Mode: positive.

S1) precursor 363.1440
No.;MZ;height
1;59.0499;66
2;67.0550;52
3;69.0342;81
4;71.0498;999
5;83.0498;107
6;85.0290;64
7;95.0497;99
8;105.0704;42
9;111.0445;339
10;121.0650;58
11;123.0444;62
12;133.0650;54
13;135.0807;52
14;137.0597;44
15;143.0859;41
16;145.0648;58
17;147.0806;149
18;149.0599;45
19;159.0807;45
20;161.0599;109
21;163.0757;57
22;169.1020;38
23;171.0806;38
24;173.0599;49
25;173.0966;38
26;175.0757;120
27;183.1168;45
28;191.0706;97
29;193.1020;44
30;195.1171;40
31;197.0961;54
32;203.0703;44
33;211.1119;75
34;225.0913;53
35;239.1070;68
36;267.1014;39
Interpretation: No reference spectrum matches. No confident formula. By mass alone: 145.0648 C10H9O+, 135.0807 C9H11O+, 123.0444 C7H7O2+, 121.0650 C8H9O+, 111.0445 C6H7O2+, 95.0497 C6H7O+, 83.0498 C5H7O+. Retention 108 s.

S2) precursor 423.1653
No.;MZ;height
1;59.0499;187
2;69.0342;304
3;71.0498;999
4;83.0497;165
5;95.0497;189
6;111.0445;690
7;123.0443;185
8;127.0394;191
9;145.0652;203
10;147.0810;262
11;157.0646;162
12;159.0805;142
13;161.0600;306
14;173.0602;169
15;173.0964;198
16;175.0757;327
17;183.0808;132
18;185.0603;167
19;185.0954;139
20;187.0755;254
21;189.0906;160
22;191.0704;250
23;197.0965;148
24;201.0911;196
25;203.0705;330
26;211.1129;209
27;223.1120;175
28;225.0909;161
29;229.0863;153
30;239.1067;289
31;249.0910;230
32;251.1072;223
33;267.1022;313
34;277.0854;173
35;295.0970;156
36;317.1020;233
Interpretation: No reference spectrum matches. No confident formula. By mass alone: 159.0805 C11H11O+, 127.0394 C6H7O3+, 123.0443 C7H7O2+, 111.0445 C6H7O2+, 95.0497 C6H7O+, 83.0497 C5H7O+. Retention 108 s.

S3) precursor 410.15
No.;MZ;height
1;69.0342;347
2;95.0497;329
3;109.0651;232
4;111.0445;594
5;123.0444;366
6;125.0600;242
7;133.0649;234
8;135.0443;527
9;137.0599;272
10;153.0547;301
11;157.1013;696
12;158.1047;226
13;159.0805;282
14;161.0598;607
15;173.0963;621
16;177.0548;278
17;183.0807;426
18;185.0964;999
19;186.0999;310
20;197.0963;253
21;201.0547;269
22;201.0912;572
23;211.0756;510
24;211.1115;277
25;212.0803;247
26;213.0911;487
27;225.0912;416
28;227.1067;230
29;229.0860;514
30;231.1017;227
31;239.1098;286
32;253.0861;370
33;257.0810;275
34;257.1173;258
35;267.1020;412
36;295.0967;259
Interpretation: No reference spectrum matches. No confident formula. By mass alone: 157.1013 C12H13+, 153.0547 C8H9O3+, 137.0599 C8H9O2+, 125.0600 C7H9O2+, 123.0444 C7H7O2+, 111.0445 C6H7O2+, 109.0651 C7H9O+, 95.0497 C6H7O+. Retention 108 s.

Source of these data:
Organism or sample type: Euphorbiaceae
Mass spectrometer: Q-Exactive Plus
Preparation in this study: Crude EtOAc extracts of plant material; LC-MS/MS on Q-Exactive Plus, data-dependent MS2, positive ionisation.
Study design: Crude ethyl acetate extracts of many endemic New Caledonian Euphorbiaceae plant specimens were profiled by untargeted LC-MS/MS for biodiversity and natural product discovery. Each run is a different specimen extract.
Extract: ethyl acetate
Material: plant crude extract
Setting: New Caledonia
Method: Q-Exactive Plus, ddMS2, positive mode
Project: New Caledonian Euphorbiaceae part2
